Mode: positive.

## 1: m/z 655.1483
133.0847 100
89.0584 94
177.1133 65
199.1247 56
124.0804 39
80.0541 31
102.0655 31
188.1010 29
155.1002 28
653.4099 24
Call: Small ions: 102.0655 C3H8N3O+. Formula: undetermined. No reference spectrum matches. RT = 253 s

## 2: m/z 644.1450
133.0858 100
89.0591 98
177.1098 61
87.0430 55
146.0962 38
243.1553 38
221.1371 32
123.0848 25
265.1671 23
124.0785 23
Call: Small ions: 146.0962 C10H12N+, 89.0591 C4H9O2+, 87.0430 C4H7O2+. Formula: undetermined. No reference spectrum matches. RT = 253 s

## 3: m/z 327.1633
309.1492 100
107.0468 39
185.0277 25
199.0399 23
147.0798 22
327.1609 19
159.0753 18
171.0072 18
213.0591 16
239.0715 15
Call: Ion formula probably C17H27O4S+. This scan alone may not settle the call. RT = 255 s

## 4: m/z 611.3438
293.1865 100 C16H25N2O3+
611.3430 73 C33H47N4O7+ precursor
168.1013 43 C9H14NO2+
150.0903 25 C9H12NO+
275.1739 18 C16H23N2O2+
609.3294 17
291.1706 15 C16H23N2O3+
89.0590 13
133.0875 11
148.0771 10
Call: Likely formula C33H46N4O7 ([M+H]+, ion C33H47N4O7+). (p = 0.78). RT = 256 s

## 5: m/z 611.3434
293.1859 100 C16H25N2O3+
611.3442 95 C33H47N4O7+ precursor
168.1006 57 C9H14NO2+
275.1741 29 C16H23N2O2+
150.0921 21 C9H12NO+
166.0842 19
233.1619 14
466.2251 11 C30H30N2O3+•
294.1902 10
169.1035 9
Call: Likely formula C33H46N4O7 ([M+H]+, ion C33H47N4O7+). This scan alone may not settle the call. (p = 0.74). RT = 257 s

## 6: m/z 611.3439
293.1873 100 C19H23N3+•
150.0918 66 C9H12NO+
611.3392 55 C33H47N4O7+ precursor
294.1886 44
168.1015 44 C9H14NO2+
180.1007 32 C10H14NO2+
221.1382 29
89.0579 26
166.0912 22
590.3110 22
Call: Likely formula C33H46N4O7 ([M+H]+, ion C33H47N4O7+). This scan alone may not settle the call. (p = 0.77). RT = 258 s

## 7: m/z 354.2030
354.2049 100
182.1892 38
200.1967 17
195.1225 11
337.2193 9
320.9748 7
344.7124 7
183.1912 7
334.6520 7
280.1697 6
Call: Formula: undetermined. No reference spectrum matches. RT = 261 s

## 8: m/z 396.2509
396.2504 100 C18H39NO6P+ precursor
104.1065 29 C5H14NO+
184.0736 26 C5H15NO4P+
124.9993 14 C2H6O4P+
181.0265 12 C5H10O5P+
240.0983 6 C8H19NO5P+
86.0939 4
166.0609 3
185.0782 2
303.1520 2
Call: A weak lead: LPC O-10:1, C18H38NO6P, [M+H]+. (p = 0.68). RT = 261 s

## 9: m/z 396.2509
396.2511 100 C18H39NO6P+ precursor
104.1059 15 C5H14NO+
184.0722 13 C5H15NO4P+
181.0263 8 C5H10O5P+
125.0000 7 C2H6O4P+
240.1013 7
86.0953 5 C5H12N+
83.0848 1 C6H11+
185.0754 1
214.1939 1
Call: A weak lead: LPC O-10:1, C18H38NO6P, [M+H]+. (p = 0.70). RT = 262 s

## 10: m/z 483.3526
117.0901 100 C6H13O2+
175.1298 20
101.0889 14
292.2187 11
115.0733 11
194.1525 8
283.1682 8
233.1678 7
161.0641 7
241.0913 7 C8H17O8+
Call: [M+H]+ of C24H50O9, probably PPG (8), CC(O)COC(C)COC(C)COC(C)COC(C)COC(C)COC(C)COC(C)CO. Likely class: Organooxygen compounds. (p = 0.81). RT = 264 s.
Structure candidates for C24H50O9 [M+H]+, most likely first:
- PPG (8), CC(O)COC(C)COC(C)COC(C)COC(C)COC(C)COC(C)COC(C)CO: 0.81
- CC(O)COC(C)COC(C)COC(C)COCC(C)OCC(C)OCC(C)OCC(C)O: 0.05
- not listed: 0.14

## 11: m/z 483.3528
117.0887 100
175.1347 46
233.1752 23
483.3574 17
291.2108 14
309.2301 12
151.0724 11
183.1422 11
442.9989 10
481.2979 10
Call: Ion formula probably C24H51O9+. Some main peaks are unassigned, so the spectrum may be mixed. RT = 265 s

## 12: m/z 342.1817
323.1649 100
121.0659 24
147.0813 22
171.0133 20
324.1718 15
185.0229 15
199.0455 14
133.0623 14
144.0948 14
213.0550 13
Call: Losses from the precursor: H2O to 324.1718. Formula: undetermined. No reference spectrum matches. RT = 265 s

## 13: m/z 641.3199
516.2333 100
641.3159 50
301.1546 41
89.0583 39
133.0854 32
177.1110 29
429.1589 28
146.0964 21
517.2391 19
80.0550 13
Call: Small ions: 146.0964 C10H12N+. Formula: undetermined. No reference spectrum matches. RT = 266 s

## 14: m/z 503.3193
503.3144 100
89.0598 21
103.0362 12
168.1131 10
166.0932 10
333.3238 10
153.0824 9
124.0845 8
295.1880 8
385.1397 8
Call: Small ions: 89.0598 C4H9O2+. Formula: undetermined. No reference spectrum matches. RT = 271 s

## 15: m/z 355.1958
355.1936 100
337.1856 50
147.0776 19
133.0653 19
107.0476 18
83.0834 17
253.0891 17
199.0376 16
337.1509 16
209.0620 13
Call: Losses from the precursor: H2O to 337.1856. Formula: undetermined. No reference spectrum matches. RT = 275 s

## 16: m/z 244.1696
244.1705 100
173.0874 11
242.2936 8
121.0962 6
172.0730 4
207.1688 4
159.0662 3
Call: Ion formula probably C16H22NO+. RT = 278 s

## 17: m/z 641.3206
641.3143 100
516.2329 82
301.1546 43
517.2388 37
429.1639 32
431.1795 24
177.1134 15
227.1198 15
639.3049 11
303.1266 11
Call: Formula: undetermined. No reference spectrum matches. RT = 279 s

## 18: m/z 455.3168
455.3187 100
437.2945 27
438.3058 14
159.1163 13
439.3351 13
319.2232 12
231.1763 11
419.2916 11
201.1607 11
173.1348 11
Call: Small ions: 159.1163 C12H15+. Formula: undetermined. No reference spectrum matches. RT = 279 s

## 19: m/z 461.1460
207.0635 100 C11H11O4+
237.0750 81 C12H13O5+
193.0502 36 C10H9O4+
443.1318 33 C23H23O9+ (loss of H2O)
149.0213 26
238.0834 16 C12H14O5+•
163.0401 16
208.0658 11
194.0540 10
429.1220 10
Call: Ion formula probably C23H25O10+. This scan alone may not settle the call. (p = 0.83). RT = 281 s

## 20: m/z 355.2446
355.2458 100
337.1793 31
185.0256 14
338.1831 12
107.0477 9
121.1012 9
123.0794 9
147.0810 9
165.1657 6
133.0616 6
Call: Ion formula probably C18H36NaO5+. Another ion of the same compound would help confirm this. RT = 286 s

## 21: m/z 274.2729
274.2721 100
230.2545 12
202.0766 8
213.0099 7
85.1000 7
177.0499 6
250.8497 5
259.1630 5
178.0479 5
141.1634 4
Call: Ion formula probably C16H36NO2+. This scan alone may not settle the call. RT = 296 s

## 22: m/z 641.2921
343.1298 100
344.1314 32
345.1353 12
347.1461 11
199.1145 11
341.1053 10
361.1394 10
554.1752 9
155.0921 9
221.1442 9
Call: Small ions: 155.0921 C6H11N4O+. Formula: undetermined. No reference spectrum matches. RT = 296 s

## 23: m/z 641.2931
343.1316 100
89.0594 19 C4H9O2+
93.0684 14
343.8433 14
379.7292 13
641.2841 13
356.7296 12
117.0672 11
187.1484 11 C14H19+
617.2723 10
Call: Ion formula probably C33H46NaO11+. (p = 0.58). RT = 298 s

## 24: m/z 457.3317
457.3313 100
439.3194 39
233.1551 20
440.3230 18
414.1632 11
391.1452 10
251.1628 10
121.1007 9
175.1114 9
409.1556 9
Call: Composition C29H45O4+; not identified further. RT = 299 s

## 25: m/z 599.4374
117.0914 100 C6H13O2+
171.1382 73 C10H19O2+
175.1326 43 C9H19O3+
233.1778 36
133.0846 30
599.4332 22 C30H63O11+ precursor
172.1395 15
317.1825 14
299.1758 13
89.0629 11
Call: [M+H]+ of C30H62O11; best candidate, uncertain: PPG (10), CC(O)COC(C)COC(C)COC(C)COC(C)COC(C)COC(C)COC(C)COC(C)COC(C)CO. (p = 0.52). RT = 300 s.
Structure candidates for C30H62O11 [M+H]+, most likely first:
- PPG (10), CC(O)COC(C)COC(C)COC(C)COC(C)COC(C)COC(C)COC(C)COC(C)COC(C)CO: 0.52
- CC(O)COC(C)COC(C)COC(C)COC(C)COCC(C)OCC(C)OCC(C)OCC(C)OCC(C)O: 0.18
- not listed: 0.30

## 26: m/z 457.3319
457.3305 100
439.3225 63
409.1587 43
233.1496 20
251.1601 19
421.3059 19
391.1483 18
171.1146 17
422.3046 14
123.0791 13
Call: Ion formula probably C29H45O4+. RT = 301 s

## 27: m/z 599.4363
175.1330 100 C9H19O3+
117.0907 94 C6H13O2+
233.1747 63 C12H25O4+
171.1375 61 C10H19O2+
317.1791 40
291.2174 33 C15H31O5+
177.1123 21
133.0844 20
118.0960 16
115.0765 14
Call: [M+H]+ of C30H62O11; best candidate, uncertain: PPG (10), CC(O)COC(C)COC(C)COC(C)COC(C)COC(C)COC(C)COC(C)COC(C)COC(C)CO. Likely class: Organooxygen compounds. (p = 0.52). RT = 301 s.
Structure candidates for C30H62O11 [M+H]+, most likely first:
- PPG (10), CC(O)COC(C)COC(C)COC(C)COC(C)COC(C)COC(C)COC(C)COC(C)COC(C)CO: 0.52
- CC(O)COC(C)COC(C)COC(C)COC(C)COCC(C)OCC(C)OCC(C)OCC(C)OCC(C)O: 0.16
- not listed: 0.32

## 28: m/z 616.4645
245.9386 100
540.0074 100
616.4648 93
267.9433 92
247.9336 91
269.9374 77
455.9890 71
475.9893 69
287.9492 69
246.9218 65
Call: Ion formula probably C30H66NO11+. This scan alone may not settle the call. Some main peaks are unassigned, so the spectrum may be mixed. RT = 302 s

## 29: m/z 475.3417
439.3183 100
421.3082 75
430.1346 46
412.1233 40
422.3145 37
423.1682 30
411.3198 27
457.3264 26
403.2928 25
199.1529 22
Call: Composition C29H47O5+; not identified further. Some main peaks are unassigned, so the spectrum may be mixed. RT = 303 s

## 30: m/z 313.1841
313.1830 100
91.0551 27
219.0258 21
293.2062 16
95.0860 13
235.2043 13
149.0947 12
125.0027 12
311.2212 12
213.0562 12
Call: Ion formula probably C17H29O3S+. This scan alone may not settle the call. RT = 310 s

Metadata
Species: Homo sapiens
Mass spectrometer: maXis impact HD
Method: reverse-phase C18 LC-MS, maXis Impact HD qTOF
Extract: 90% ethanol-water
Material: stool (fecal swab)
Dataset: American Gut Phase 1 - Metabolomics
Keywords: human, stool, fecal, metabolome
